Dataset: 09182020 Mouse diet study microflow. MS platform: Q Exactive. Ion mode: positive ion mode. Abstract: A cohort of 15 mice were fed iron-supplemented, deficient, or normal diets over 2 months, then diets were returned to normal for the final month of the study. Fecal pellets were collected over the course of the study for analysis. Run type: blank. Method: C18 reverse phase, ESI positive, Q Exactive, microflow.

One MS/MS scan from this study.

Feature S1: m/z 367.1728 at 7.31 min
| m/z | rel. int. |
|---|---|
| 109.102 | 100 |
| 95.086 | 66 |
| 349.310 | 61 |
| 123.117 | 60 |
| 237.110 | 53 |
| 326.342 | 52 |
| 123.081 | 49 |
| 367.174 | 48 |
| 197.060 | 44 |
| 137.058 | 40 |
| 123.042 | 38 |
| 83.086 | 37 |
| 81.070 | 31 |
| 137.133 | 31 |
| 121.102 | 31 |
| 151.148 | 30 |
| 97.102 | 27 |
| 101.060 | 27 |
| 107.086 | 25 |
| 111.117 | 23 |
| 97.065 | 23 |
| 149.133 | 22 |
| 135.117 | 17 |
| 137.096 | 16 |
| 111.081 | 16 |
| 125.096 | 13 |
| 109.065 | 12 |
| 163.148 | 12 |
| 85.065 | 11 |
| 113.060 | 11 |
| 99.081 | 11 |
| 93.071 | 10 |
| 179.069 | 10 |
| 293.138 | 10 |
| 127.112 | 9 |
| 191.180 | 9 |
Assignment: Ion C17H28NaO7+, likely [M+Na]+ of C17H28O7; structure open. Estimated probability 0.72.
Fragment ions: 367.174 C17H28NaO7+ precursor | 293.138 C14H22NaO5+ (loss of C3H6O2) | 237.110 C11H18NaO4+ | 197.060 C13H9O2+ | 191.180 C14H23+ | 179.069 C8H12NaO3+ | 163.148 C12H19+ | 151.148 C11H19+ | 149.133 C11H17+ | 137.133 C10H17+ | 137.058 C6H10NaO2+ | 127.112 C8H15O+ | 113.060 C6H9O2+ | 111.117 C8H15+ | 111.081 C7H11O+ | 109.102 C8H13+ | 109.065 C7H9O+ | 107.086 C8H11+ | 101.060 C5H9O2+ | 99.081 C6H11O+ | 97.102 C7H13+ | 97.065 C6H9O+ | 95.086 C7H11+ | 93.071 C7H9+ | 85.065 C5H9O+ | 83.086 C6H11+ | 81.070 C6H9+
